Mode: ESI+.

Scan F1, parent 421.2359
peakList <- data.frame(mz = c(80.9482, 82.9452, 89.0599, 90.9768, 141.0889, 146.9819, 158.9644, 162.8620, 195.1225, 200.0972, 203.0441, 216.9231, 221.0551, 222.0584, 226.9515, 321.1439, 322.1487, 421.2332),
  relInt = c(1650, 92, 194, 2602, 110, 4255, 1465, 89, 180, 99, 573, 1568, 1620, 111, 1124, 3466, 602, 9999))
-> Tentatively Tri(butoxyethyl)phosphate, CCCCOCCOP(=O)(OCCOCCCC)OCCOCCCC (C18H39O7P, [M+Na]+). Class: Organic phosphoric acids and derivatives. Estimated probability 0.67. tR 753 s.
Possible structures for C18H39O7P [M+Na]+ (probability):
Tri(butoxyethyl)phosphate, CCCCOCCOP(=O)(OCCOCCCC)OCCOCCCC, p=0.67
none of these, p=0.33

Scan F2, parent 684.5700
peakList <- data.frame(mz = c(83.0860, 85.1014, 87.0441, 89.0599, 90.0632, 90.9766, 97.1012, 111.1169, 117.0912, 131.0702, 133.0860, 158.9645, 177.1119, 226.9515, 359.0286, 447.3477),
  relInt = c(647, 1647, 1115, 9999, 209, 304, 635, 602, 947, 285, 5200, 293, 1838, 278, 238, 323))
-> By mass alone: 89.0599 C4H9O2+, 87.0441 C4H7O2+, 85.1014 C6H13+. Possible markers: 89.0599 (polyethylene glycol unit). No confident formula. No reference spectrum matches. tR 754 s.

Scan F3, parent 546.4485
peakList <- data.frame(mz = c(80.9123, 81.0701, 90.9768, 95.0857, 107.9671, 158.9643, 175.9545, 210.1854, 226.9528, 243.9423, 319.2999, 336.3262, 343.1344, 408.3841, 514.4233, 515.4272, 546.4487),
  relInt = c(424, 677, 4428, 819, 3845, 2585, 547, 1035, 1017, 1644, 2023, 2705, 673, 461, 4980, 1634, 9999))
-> Mass differences fit CH4O to 514.4233. By mass alone: 95.0857 C7H11+, 81.0701 C6H9+. No confident formula. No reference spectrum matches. tR 759 s.

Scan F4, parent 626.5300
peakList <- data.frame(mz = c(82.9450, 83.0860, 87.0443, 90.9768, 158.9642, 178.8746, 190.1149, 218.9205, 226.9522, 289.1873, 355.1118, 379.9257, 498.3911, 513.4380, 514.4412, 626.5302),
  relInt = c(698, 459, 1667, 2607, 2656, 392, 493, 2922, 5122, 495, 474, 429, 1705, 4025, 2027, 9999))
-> By mass alone: 87.0443 C4H7O2+, 83.0860 C6H11+. No confident formula. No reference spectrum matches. tR 761 s.

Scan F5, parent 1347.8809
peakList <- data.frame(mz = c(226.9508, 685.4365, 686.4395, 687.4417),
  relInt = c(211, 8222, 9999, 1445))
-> Ion formula C84H126NaO8P2+; adduct and structure open. This ion alone may not settle the call. Some main peaks are unassigned, so the spectrum may be mixed. tR 774 s.

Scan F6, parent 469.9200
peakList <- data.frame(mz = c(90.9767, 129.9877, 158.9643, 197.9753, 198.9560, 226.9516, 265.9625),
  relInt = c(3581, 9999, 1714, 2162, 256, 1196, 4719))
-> Reads as inorganic or metal-containing ion. Estimated probability 0.80. tR 781 s.

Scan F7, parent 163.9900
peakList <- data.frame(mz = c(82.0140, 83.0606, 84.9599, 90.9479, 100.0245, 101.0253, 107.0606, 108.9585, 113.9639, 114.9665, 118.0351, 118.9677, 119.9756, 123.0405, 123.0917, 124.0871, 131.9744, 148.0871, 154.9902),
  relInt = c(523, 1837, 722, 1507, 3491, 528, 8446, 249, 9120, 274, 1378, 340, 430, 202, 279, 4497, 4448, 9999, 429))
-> No confident formula. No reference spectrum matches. tR 787 s.

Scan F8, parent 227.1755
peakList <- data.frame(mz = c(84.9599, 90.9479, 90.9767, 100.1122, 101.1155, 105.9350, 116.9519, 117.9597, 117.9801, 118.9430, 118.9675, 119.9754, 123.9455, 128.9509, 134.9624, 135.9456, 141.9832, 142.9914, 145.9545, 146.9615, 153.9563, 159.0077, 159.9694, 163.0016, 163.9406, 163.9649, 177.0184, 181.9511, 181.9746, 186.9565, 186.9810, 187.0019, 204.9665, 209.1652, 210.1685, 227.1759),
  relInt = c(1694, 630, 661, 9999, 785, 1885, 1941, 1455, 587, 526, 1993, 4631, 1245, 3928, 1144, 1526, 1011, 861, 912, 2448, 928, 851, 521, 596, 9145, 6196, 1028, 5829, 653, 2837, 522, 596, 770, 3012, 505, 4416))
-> Reads as inorganic or metal-containing ion. Estimated probability 0.80. tR 790 s.

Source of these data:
Source given for the study: environmental samples
Instrument: Q Exactive
Preparation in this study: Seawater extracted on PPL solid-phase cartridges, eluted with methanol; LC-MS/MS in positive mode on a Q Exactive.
Extract: PPL solid-phase extraction
Method: positive mode
Material: seawater dissolved organic matter
Title: Marine DOM Hawaii K-Bay Survey
